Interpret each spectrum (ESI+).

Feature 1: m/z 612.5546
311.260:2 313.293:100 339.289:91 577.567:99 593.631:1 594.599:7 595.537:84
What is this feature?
Ion formula C37H74NO5+; adduct and structure open. This scan alone may not settle the call. Some main peaks are unassigned, so the spectrum may be mixed. RT = 23.2 min

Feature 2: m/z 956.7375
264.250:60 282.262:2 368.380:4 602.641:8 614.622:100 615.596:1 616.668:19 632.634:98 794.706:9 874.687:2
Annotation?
Probably Hex2Cer 42:1;O2, C54H103NO13, as [M+H-H2O]+. Confidence 0.81. RT = 24.0 min.
Peak formulas, by exact mass: 614.622 C42H80NO+; 632.634 C42H82NO2+

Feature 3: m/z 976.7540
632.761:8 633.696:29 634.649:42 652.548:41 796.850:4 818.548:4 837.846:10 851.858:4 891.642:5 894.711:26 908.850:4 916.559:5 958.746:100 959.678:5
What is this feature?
Ion formula probably C54H104NO13+. The selected precursor is its M+2 isotope peak. RT = 24.0 min

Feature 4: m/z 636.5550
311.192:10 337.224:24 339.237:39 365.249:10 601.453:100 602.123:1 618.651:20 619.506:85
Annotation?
Ion formula probably C39H74NO5+. This scan alone may not settle the call. Some main peaks are unassigned, so the spectrum may be mixed. RT = 22.4 min

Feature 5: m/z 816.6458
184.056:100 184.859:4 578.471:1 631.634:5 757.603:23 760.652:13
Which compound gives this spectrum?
Ion formula probably C46H91NO8P+. RT = 23.0 min

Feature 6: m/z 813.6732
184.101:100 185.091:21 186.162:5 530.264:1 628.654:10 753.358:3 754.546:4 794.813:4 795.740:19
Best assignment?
A weak lead: SM 42:3;O2, C47H91N2O6P, [M+H]+. The selected precursor is its M+2 isotope peak. Confidence 0.57. RT = 22.2 min

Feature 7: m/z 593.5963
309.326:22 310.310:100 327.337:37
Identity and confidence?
[M+H]+ of C38H76N2O2; probably CCCCCCCCCCCCCCCCCC(=O)NCCNC(=O)CCCCCCCCCCCCCCCCC or a near isomer. Likely class: Fatty Acyls. Confidence 0.75. RT = 23.9 min.
Peak formulas, by exact mass: 309.326 C20H41N2+; 310.310 C20H40NO+; 327.337 C20H43N2O+
Chance of each structure for C38H76N2O2 [M+H]+: CCCCCCCCCCCCCCCCCC(=O)NCCNC(=O)CCCCCCCCCCCCCCCCC 0.75; none of these 0.25

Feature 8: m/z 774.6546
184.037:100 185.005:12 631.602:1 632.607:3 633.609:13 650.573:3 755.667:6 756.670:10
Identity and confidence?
A weak lead: PE-Cer 42:0;O3, C44H91N2O7P, [M+H-H2O]+. The selected precursor is its M+1 isotope peak. Confidence 0.62. RT = 22.6 min

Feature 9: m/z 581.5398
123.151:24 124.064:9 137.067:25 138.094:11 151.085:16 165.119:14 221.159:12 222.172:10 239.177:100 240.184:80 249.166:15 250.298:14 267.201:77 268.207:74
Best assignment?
Ion formula probably C37H71O4+. The selected precursor is its M+2 isotope peak. RT = 24.1 min

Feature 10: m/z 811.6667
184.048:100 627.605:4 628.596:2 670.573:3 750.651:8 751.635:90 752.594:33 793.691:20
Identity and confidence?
Ion formula probably C47H92N2O6P+. This scan alone may not settle the call. Confidence 0.80. RT = 22.5 min.
Peak formulas, by exact mass: 750.651 C46H89NO4P+ loss of CH3NO2; 751.635 C46H88O5P+ loss of CH4N2O; 752.594 C44H83NO6P+ loss of C3H9N

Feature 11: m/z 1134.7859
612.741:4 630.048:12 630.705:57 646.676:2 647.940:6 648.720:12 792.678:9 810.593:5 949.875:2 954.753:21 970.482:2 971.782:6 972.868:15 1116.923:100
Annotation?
Ion formula probably C60H112NO18+. This scan alone may not settle the call. RT = 22.6 min

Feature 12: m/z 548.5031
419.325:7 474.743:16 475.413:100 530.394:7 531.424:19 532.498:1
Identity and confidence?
[M+NH4]+ of C35H62O3; probably Irganox 1076, CCCCCCCCCCCCCCCCCCOC(=O)CCc1cc(C(C)(C)C)c(O)c(C(C)(C)C)c1 or a near isomer. Likely class: Fatty Acyls. This scan alone may not settle the call. Confidence 0.78. RT = 23.3 min.
Peak formulas, by exact mass: 475.413 C31H55O3+ loss of C4H11N
Chance of each structure for C35H62O3 [M+NH4]+: Irganox 1076, CCCCCCCCCCCCCCCCCCOC(=O)CCc1cc(C(C)(C)C)c(O)c(C(C)(C)C)c1 0.78; none of these 0.22

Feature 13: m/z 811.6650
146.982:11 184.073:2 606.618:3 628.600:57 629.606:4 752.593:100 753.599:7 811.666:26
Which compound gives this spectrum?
Probably SM 40:0;O2, C45H93N2O6P, as [M+Na]+. Confidence 0.76. RT = 23.5 min.
Peak formulas, by exact mass: 146.982 C2H5NaO4P+; 752.593 C42H84NNaO6P+ loss of C3H9N; 811.666 C45H93N2NaO6P+ precursor

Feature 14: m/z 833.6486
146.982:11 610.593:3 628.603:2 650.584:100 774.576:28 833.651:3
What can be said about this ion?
Probably SM 42:3;O2, C47H91N2O6P, as [M+Na]+. Confidence 0.82. RT = 22.2 min.
Peak formulas, by exact mass: 146.982 C2H5NaO4P+; 774.576 C44H82NNaO6P+ loss of C3H9N; 833.651 C47H91N2NaO6P+ precursor

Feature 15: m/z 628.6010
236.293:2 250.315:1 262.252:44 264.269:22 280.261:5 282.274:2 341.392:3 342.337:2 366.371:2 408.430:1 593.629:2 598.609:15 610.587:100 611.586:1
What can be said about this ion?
Ion formula probably C42H78NO2+. This scan alone may not settle the call. RT = 23.6 min

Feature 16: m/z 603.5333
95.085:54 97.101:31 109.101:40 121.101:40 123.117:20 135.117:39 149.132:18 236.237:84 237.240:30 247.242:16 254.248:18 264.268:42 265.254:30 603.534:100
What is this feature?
Ion formula C39H71O4+; adduct and structure open. Likely class: Glycerolipids. Confidence 0.94. RT = 23.4 min.
Peak formulas, by exact mass: 95.085 C7H11+; 97.101 C7H13+; 109.101 C8H13+; 121.101 C9H13+; 123.117 C9H15+; 135.117 C10H15+; 149.132 C11H17+; 247.242 C18H31+; 603.534 C39H71O4+ precursor

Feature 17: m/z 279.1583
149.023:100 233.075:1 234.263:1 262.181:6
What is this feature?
Ion C16H23O4+, likely [M+H]+ of C16H22O4; structure open. Likely class: Benzene and substituted derivatives. Confidence 0.77. RT = 23.8 min.
Peak formulas, by exact mass: 149.023 C8H5O3+ loss of C8H18O
Chance of each structure for C16H22O4 [M+H]+: Dibutyl phthalate, CCCCOC(=O)c1ccccc1C(=O)OCCCC 0.27; Diisobutyl phthalate, CC(C)COC(=O)c1ccccc1C(=O)OCC(C)C 0.08; Octyl hydrogen phthalate, CCCCCCCCOC(=O)c1ccccc1C(=O)O 0.07; none of these 0.58

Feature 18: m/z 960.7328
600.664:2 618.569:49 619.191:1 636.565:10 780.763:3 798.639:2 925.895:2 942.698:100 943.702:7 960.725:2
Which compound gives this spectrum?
Ion formula C53H102NO13+; adduct and structure open. This scan alone may not settle the call. Confidence 0.98. RT = 23.5 min.
Peak formulas, by exact mass: 942.698 C53H98O13+•; 960.725 C53H102NO13+ precursor

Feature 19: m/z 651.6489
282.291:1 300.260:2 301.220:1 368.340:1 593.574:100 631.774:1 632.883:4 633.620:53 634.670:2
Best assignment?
Likely inorganic or metal-containing ion. Confidence 0.65. RT = 23.9 min

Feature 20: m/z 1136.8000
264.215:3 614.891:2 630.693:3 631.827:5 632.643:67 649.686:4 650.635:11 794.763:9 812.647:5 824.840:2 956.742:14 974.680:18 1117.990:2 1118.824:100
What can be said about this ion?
Ion formula probably C60H114NO18+. RT = 23.6 min

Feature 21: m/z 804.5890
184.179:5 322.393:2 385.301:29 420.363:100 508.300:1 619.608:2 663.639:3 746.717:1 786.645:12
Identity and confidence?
A weak lead: PE 42:5, C47H84NO8P, [M+H-H2O]+. Confidence 0.53. RT = 22.7 min.
Peak formulas, by exact mass: 420.363 C30H46N+

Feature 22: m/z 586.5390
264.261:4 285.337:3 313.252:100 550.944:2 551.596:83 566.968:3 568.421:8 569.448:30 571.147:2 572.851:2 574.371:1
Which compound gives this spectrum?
Ion formula probably C35H72NO5+. Some main peaks are unassigned, so the spectrum may be mixed. RT = 23.1 min

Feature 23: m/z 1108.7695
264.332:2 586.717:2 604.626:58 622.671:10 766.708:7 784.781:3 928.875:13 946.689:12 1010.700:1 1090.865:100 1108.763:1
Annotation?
Ion formula probably C58H110NO18+. This scan alone may not settle the call. Some main peaks are unassigned, so the spectrum may be mixed. RT = 22.7 min

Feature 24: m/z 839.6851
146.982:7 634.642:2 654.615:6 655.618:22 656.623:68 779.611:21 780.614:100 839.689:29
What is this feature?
A weak lead: SM 42:1;O2, C47H95N2O6P, [M+Na]+. The selected precursor is its M+2 isotope peak. Confidence 0.55. RT = 24.2 min

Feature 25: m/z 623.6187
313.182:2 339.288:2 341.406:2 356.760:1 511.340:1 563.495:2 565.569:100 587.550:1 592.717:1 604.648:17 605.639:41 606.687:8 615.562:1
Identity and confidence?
Likely inorganic or metal-containing ion. Confidence 0.65. RT = 22.8 min

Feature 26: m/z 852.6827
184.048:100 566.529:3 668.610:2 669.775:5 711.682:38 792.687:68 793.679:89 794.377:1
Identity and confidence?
Ion formula probably C50H95NO7P+. This scan alone may not settle the call. RT = 23.9 min

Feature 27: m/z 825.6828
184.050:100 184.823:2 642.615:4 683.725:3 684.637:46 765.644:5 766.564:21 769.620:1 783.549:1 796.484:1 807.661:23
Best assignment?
A weak lead: SM 43:3;O2, C48H93N2O6P, [M+H]+. This scan alone may not settle the call. Confidence 0.67. RT = 22.7 min

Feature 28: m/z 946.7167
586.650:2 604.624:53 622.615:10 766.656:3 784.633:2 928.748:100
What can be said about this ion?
Ion formula C52H100NO13+; adduct and structure open. This scan alone may not settle the call. Some main peaks are unassigned, so the spectrum may be mixed. RT = 23.0 min

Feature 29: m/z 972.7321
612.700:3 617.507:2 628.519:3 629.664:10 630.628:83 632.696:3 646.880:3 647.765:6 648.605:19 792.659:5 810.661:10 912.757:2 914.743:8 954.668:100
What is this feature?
Ion formula probably C54H102NO13+. This scan alone may not settle the call. RT = 22.9 min

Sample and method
Sample origin: Homo sapiens
Mass spectrometer: LTQ Orbitrap Velos
Run details: material: cultured cells (lipid extract); treatment: mock infection; time: 48 h post infection; method: positive ion mode lipidomics, LC-MS/MS; strain: Huh7 cell line
Data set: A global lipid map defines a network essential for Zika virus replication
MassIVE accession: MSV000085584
